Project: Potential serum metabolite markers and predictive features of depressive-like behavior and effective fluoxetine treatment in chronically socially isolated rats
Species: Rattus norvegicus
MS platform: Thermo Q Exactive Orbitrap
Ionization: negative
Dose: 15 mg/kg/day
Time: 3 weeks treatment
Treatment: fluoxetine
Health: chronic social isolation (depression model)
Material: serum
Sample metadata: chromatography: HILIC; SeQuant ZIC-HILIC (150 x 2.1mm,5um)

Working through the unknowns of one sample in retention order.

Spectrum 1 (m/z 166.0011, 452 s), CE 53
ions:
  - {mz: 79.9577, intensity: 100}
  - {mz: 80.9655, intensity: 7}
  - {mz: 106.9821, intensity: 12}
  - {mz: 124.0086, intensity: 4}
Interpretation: Reads as inorganic or metal-containing ion. The spectrum may be mixed.

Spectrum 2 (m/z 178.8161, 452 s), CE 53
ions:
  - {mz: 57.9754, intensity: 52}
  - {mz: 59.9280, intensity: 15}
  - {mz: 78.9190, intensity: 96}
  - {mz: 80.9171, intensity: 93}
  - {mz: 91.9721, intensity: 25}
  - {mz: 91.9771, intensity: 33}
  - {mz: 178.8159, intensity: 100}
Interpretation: Reads as inorganic or metal-containing ion. The spectrum may be mixed.

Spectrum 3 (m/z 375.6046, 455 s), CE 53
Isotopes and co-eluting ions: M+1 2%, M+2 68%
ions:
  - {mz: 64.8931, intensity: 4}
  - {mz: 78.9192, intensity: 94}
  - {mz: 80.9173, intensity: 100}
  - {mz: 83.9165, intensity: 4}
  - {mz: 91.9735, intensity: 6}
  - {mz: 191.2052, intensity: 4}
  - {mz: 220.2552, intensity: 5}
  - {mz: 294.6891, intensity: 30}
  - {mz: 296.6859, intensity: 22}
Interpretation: Reads as inorganic or metal-containing ion.

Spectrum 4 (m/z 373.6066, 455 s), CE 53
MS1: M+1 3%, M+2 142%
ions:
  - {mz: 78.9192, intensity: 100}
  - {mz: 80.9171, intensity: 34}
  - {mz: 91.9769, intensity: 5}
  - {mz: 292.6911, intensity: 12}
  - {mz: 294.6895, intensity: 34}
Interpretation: Reads as inorganic or metal-containing ion.

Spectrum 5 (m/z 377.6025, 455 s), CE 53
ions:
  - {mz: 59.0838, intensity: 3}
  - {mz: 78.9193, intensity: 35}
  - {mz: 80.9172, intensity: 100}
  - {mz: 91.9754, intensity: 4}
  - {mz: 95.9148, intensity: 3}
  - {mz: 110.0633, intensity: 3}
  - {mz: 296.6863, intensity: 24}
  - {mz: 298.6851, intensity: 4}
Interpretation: Reads as inorganic or metal-containing ion.

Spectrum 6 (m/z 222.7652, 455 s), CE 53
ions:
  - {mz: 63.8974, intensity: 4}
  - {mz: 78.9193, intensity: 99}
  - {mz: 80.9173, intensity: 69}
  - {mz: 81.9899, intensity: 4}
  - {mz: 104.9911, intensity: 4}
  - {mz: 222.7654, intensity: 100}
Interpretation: Reads as inorganic or metal-containing ion.

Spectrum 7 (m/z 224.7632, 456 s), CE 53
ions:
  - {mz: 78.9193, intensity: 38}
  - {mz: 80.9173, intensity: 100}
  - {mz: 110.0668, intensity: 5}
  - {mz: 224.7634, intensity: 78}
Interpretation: Reads as inorganic or metal-containing ion. This scan alone may not settle the call.

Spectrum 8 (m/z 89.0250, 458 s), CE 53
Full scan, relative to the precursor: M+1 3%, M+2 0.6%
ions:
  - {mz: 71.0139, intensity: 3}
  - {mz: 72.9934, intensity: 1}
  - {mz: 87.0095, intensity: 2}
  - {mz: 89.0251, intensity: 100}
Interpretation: Ion C3H5O3-, likely [M-H]- of C3H6O3; structure open.
Ranked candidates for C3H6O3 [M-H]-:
  Lactic acid, CC(O)C(=O)O 0.12
  1,1-dihydroxypropan-2-one, CC(=O)C(O)O 0.08
  Dihydroxyacetone, O=C(CO)CO 0.06
  prop-2-ene-1,1,2-triol, C=C(O)C(O)O 0.05
  3,3-dihydroxypropanal, O=CCC(O)O 0.04
  not listed 0.65
Peaks:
  71.0139 = C3H3O2- loss of H2O
  72.9934 = C2HO3- loss of CH4
  89.0251 = precursor

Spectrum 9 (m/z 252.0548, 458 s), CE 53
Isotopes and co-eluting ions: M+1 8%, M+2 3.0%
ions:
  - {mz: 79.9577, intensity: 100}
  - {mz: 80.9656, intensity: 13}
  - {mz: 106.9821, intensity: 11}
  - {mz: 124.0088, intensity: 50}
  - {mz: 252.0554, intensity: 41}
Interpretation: Ion formula probably C8H14NO6S-. Likely class: Fatty Acyls.
Ranked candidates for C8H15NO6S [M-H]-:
  O=C(O)CCCCC(=O)NCCS(=O)(=O)O (in silico) 0.11
  not listed 0.89
Peaks:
  80.9656 = HO3S- loss of C8H13NO3
  106.9821 = C2H3O3S- loss of C6H11NO3
  124.0088 = C2H6NO3S- loss of C6H8O3
  252.0554 = precursor

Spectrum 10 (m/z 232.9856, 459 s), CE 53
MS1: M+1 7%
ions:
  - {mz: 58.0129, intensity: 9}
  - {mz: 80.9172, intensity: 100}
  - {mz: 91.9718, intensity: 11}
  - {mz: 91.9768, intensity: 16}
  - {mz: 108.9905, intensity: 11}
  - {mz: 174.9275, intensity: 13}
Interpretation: Reads as inorganic or metal-containing ion.

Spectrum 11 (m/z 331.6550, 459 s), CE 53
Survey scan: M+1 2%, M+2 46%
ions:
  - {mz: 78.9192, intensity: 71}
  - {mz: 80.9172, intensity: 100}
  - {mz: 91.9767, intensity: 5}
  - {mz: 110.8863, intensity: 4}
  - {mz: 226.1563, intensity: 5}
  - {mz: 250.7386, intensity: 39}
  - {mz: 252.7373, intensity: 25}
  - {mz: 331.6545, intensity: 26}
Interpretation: Reads as inorganic or metal-containing ion.

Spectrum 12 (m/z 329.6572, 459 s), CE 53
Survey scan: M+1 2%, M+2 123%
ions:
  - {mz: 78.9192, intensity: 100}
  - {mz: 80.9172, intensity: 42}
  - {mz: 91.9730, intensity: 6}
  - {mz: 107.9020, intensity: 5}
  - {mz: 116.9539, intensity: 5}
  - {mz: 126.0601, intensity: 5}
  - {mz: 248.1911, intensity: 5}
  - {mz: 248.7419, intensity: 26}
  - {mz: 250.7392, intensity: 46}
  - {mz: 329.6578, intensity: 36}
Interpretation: Reads as inorganic or metal-containing ion.

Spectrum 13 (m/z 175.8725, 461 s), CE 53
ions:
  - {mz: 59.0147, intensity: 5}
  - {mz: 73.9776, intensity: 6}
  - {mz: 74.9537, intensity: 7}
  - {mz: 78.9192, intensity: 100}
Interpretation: Reads as inorganic or metal-containing ion.

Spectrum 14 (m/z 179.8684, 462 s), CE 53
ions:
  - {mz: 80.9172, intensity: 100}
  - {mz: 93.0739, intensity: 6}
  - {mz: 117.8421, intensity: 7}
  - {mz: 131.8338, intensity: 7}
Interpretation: Reads as inorganic or metal-containing ion.

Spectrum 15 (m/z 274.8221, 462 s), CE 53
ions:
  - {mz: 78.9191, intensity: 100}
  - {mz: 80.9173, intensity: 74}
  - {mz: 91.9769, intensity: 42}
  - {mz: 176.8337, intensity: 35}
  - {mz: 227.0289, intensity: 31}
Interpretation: Reads as inorganic or metal-containing ion.
